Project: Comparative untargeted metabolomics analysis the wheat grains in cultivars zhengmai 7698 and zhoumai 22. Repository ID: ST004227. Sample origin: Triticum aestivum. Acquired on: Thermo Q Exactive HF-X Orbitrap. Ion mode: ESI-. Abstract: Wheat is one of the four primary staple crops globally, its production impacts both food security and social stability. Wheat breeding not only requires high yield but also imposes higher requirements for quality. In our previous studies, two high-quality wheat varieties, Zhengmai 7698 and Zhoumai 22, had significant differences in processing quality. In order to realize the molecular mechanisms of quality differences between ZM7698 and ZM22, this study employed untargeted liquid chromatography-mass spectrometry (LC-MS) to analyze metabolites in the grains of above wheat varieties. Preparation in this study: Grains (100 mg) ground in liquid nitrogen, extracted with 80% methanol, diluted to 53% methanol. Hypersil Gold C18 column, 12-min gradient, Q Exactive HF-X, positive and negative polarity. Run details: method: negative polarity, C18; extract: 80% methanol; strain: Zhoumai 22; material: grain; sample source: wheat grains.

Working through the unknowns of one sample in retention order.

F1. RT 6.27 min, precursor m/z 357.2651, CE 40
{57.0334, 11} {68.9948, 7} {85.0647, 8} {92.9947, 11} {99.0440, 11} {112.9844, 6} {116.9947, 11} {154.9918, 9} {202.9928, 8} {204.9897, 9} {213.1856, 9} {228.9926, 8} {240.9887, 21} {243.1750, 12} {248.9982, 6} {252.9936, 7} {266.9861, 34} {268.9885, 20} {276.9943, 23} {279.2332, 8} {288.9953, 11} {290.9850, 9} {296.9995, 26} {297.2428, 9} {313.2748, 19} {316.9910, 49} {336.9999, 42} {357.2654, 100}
Formula: undetermined. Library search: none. The spectrum may be mixed.

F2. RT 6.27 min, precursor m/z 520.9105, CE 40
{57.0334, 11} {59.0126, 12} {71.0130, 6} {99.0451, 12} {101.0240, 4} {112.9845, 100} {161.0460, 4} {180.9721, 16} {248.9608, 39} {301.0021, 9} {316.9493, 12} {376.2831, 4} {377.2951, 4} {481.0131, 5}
Reads as inorganic or metal-containing ion. The spectrum may be mixed.

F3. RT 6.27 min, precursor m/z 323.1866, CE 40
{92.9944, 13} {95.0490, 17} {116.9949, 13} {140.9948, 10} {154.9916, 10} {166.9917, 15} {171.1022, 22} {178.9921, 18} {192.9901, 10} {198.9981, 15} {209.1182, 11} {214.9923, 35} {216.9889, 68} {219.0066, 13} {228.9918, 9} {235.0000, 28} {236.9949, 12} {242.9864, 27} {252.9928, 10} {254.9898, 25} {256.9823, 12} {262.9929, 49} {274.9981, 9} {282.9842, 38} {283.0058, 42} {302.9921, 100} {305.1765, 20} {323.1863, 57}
Ion formula probably C18H27O5-. This ion alone may not settle the call. Some main peaks are unassigned, so the spectrum may be mixed. The spectrum may be mixed.

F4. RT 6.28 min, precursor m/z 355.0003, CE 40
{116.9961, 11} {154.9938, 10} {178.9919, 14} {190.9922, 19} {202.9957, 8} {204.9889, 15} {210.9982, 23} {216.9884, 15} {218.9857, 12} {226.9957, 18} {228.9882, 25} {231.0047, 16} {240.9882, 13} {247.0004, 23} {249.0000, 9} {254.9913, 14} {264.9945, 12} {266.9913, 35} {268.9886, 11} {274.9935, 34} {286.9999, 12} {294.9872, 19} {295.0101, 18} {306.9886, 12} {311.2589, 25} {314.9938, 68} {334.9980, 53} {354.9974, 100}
Formula: undetermined. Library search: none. The spectrum may be mixed.

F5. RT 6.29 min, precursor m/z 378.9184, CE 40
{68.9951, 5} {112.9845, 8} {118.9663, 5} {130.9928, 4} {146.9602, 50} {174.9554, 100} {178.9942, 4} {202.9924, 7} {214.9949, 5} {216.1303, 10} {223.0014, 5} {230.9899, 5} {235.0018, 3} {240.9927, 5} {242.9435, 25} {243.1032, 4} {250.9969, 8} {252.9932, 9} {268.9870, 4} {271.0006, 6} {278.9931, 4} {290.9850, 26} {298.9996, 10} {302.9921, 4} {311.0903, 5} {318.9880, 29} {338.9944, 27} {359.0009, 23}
Reads as inorganic or metal-containing ion. This scan alone may not settle the call. The spectrum may be mixed.

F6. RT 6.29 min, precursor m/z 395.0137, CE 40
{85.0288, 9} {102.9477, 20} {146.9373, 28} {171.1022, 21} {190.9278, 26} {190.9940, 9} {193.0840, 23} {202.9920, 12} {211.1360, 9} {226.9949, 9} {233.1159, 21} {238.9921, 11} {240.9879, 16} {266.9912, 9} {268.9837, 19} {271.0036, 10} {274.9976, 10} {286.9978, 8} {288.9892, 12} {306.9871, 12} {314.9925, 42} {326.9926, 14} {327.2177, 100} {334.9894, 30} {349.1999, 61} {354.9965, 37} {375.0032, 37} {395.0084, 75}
Formula: undetermined. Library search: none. The spectrum may be mixed.

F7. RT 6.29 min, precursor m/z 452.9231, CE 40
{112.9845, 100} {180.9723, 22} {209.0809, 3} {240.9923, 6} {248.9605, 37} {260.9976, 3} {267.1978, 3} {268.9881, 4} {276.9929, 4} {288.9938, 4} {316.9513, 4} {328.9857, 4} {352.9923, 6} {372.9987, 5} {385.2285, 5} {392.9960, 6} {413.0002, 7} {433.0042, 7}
Reads as salt cluster ion (C7H7O14Na6-). This scan alone may not settle the call. The spectrum may be mixed.

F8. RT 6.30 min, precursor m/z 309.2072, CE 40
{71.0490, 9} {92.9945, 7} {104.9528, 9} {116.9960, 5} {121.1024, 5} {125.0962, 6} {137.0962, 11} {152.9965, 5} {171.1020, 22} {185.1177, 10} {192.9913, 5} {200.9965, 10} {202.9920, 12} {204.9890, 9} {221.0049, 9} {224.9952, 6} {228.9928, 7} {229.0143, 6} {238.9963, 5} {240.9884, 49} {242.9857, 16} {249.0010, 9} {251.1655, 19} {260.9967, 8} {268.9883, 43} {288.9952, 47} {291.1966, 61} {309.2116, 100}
Formula: undetermined. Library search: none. The spectrum may be mixed.

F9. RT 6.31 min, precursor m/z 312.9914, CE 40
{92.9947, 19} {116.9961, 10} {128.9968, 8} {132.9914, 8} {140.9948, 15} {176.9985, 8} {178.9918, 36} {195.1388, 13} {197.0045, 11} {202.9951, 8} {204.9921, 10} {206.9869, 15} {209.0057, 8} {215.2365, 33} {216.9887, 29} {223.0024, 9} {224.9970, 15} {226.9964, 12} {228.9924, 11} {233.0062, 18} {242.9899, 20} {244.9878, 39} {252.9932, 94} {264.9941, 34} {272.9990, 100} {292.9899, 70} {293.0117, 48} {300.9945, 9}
Formula: undetermined. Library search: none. The spectrum may be mixed.

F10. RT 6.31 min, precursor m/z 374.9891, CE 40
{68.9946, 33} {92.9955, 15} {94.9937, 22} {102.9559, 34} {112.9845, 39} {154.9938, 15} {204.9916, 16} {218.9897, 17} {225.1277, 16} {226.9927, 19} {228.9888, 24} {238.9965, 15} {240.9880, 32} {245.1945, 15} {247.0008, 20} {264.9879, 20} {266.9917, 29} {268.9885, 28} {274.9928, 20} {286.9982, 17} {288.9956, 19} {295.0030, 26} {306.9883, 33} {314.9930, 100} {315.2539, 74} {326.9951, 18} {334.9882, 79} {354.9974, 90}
Formula: undetermined. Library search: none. The spectrum may be mixed.

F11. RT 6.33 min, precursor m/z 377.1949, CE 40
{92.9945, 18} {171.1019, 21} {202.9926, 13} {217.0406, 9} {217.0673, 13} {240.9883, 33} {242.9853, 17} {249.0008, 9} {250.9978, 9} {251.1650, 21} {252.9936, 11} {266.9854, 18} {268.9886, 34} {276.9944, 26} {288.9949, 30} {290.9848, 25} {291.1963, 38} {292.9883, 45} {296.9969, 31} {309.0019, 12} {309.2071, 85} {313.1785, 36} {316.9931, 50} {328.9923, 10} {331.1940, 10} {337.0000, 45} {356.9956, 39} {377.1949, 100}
Formula: undetermined. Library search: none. The spectrum may be mixed.

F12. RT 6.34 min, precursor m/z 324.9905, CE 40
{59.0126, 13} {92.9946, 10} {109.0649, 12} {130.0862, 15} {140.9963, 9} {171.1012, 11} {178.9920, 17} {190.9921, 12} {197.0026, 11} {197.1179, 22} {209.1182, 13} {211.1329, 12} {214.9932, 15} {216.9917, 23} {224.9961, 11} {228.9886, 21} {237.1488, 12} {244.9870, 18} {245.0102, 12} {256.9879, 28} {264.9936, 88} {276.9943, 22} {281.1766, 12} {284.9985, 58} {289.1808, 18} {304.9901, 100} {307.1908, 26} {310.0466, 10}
Formula: undetermined. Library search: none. The spectrum may be mixed.

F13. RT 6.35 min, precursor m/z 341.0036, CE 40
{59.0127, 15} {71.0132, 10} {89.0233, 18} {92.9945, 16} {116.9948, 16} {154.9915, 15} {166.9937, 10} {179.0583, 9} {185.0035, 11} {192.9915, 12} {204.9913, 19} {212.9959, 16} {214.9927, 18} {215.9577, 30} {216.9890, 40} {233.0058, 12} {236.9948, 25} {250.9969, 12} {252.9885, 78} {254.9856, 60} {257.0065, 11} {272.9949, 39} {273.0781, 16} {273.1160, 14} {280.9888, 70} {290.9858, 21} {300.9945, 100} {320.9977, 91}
Formula: undetermined. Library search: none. The spectrum may be mixed.

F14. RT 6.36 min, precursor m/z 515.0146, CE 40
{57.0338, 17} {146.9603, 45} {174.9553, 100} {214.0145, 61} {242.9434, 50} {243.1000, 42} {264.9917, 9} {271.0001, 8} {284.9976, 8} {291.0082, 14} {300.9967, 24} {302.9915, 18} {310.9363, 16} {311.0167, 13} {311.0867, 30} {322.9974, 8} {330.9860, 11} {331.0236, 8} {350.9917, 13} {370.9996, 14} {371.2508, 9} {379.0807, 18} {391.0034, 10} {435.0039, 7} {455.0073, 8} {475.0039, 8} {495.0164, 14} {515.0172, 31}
Reads as inorganic or metal-containing ion. This scan alone may not settle the call. The spectrum may be mixed.

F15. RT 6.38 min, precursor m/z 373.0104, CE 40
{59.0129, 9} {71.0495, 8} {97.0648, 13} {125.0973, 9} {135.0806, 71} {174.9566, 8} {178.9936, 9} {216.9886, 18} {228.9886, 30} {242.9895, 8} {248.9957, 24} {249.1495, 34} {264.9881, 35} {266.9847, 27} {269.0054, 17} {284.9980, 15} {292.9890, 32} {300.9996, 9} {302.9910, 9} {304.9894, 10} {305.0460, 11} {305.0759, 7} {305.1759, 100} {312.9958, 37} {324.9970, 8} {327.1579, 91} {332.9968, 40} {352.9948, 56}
Formula: undetermined. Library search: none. The spectrum may be mixed.

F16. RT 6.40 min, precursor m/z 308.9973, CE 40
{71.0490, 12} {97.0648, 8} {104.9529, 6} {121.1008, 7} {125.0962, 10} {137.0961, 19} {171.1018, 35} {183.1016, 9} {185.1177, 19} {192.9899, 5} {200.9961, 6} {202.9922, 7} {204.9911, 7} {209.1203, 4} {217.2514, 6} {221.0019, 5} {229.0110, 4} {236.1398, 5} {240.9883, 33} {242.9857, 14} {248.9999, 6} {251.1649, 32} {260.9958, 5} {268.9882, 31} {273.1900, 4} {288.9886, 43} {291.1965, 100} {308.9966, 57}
Ion formula probably C12H3F6O3-. Some main peaks are unassigned, so the spectrum may be mixed. The spectrum may be mixed.

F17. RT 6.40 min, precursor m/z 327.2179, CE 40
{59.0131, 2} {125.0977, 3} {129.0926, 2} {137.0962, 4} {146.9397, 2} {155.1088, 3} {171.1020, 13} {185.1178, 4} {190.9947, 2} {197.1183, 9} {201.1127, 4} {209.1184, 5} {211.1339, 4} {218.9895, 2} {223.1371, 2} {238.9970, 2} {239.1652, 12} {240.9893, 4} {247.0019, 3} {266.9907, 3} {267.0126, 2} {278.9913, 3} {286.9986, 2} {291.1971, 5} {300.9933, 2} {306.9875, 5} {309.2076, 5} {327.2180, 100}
Formula: undetermined. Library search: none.

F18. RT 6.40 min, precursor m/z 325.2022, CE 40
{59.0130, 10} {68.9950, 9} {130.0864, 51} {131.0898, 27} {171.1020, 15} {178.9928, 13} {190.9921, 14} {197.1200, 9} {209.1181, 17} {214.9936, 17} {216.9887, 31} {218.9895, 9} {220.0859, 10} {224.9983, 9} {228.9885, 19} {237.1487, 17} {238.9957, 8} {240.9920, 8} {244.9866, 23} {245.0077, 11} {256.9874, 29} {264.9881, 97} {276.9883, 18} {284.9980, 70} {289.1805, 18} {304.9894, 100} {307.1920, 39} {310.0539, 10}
Formula: undetermined. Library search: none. The spectrum may be mixed.

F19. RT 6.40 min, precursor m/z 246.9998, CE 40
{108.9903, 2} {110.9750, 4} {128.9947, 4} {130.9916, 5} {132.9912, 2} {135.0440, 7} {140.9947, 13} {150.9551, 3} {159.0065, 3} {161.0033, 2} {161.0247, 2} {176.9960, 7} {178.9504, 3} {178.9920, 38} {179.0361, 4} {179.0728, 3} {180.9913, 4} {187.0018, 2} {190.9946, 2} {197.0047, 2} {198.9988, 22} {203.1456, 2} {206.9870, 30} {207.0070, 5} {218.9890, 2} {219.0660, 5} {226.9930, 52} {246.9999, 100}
Ion formula probably C8H2F7O-. This scan alone may not settle the call.
Fragment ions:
  246.9999 C8H2F7O- (precursor)
  226.9930 C8HF6O- (HF lost)
  176.9960 C7HF4O- (CHF3 lost)
